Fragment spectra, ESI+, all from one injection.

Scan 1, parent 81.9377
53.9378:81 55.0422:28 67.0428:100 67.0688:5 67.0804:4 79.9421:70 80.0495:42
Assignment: Likely inorganic or metal-containing ion. This scan alone may not settle the call. (p = 0.78).

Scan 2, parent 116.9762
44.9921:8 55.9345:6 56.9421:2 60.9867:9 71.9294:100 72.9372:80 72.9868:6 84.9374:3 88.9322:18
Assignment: Likely inorganic or metal-containing ion. (p = 0.80).

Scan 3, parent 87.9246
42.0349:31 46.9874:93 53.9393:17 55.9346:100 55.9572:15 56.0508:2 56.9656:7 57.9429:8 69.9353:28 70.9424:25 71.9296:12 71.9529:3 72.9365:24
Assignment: Likely inorganic or metal-containing ion. (p = 0.80).

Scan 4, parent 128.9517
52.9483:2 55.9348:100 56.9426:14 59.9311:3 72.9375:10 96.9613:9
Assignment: Likely inorganic or metal-containing ion. (p = 0.80).

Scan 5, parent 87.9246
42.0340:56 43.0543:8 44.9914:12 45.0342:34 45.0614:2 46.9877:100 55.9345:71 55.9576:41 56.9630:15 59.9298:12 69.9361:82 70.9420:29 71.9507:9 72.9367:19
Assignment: Likely inorganic or metal-containing ion. (p = 0.80).

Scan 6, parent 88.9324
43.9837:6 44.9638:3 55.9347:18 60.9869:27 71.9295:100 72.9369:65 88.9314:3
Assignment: Likely inorganic or metal-containing ion. (p = 0.80).

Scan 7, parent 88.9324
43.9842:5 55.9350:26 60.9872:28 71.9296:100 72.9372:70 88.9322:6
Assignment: Likely inorganic or metal-containing ion. (p = 0.80).

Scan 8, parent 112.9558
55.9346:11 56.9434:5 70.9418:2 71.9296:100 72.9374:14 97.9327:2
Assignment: Likely inorganic or metal-containing ion. (p = 0.80).

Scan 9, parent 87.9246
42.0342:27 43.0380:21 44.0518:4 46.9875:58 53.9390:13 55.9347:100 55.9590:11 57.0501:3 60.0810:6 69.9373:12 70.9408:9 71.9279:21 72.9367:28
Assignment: Likely inorganic or metal-containing ion. (p = 0.80).

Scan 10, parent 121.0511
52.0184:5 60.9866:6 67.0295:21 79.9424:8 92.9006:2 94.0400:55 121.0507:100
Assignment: Likely Purine, c1ncc2nc[nH]c2n1 (C5H4N4, [M+H]+). (p = 0.80).
Ranked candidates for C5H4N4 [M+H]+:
  0.80 Purine, c1ncc2nc[nH]c2n1
  0.04 4-aminopyrimidine-5-carbonitrile, N#Cc1cncnc1N
  0.03 1H-pyrrolo[2,3-d]imidazol-5-imine, N=C1C=c2[nH]cnc2=N1
  0.13 something else

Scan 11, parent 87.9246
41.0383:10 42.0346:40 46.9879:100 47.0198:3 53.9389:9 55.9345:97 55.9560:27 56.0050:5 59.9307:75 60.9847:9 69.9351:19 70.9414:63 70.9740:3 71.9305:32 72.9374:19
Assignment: Likely inorganic or metal-containing ion. (p = 0.80).

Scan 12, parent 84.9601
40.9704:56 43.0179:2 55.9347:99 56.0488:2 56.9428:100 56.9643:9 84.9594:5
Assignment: Likely inorganic or metal-containing ion. (p = 0.80).

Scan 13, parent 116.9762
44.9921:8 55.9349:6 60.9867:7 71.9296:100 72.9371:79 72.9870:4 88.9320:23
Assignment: Likely inorganic or metal-containing ion. (p = 0.80).

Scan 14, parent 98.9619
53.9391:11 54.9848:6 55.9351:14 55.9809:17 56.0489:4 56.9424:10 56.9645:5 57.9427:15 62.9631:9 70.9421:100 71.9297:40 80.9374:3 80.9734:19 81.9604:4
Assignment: Likely inorganic or metal-containing ion. (p = 0.80).

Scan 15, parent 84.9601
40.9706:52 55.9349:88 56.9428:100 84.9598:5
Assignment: Likely inorganic or metal-containing ion. (p = 0.80).

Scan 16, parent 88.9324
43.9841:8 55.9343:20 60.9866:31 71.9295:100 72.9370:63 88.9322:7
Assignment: Likely inorganic or metal-containing ion. (p = 0.80).

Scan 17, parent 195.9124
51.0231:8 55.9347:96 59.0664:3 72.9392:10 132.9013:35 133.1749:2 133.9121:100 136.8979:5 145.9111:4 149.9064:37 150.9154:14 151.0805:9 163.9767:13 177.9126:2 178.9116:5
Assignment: Likely inorganic or metal-containing ion. (p = 0.80).

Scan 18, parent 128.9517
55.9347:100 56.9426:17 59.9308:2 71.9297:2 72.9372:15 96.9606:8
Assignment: Likely inorganic or metal-containing ion. (p = 0.80).

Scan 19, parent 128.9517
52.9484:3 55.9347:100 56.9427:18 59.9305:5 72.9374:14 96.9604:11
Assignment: Likely inorganic or metal-containing ion. (p = 0.80).

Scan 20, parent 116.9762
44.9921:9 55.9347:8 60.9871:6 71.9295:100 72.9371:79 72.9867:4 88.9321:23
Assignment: Likely inorganic or metal-containing ion. (p = 0.80).

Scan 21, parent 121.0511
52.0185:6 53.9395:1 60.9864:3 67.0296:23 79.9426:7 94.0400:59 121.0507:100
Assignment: Likely Purine, c1ncc2nc[nH]c2n1 (C5H4N4, [M+H]+). Likely class: Diazines. (p = 0.80).
Ranked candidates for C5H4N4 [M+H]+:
  0.80 Purine, c1ncc2nc[nH]c2n1
  0.04 4-aminopyrimidine-5-carbonitrile, N#Cc1cncnc1N
  0.03 1H-pyrrolo[2,3-d]imidazol-5-imine, N=C1C=c2[nH]cnc2=N1
  0.13 something else

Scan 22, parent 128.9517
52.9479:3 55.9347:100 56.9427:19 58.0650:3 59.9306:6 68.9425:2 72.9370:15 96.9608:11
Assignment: Likely inorganic or metal-containing ion. (p = 0.80).

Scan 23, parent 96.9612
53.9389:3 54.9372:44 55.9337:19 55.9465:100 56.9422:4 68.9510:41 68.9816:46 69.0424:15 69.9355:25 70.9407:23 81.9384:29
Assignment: Likely inorganic or metal-containing ion. (p = 0.80).

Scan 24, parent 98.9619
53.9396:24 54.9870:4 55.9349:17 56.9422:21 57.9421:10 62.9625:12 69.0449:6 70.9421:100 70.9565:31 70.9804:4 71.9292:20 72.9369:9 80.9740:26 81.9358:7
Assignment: Likely inorganic or metal-containing ion. (p = 0.80).

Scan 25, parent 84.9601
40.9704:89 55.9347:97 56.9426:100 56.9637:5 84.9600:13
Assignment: Likely inorganic or metal-containing ion. (p = 0.80).

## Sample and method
Sample origin: Homo sapiens
Acquired on: 6545 Q-TOF LC/MS
Dose: 20 uL injection
Data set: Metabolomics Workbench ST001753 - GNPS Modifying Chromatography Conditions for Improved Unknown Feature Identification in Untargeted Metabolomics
Tags: GNPS
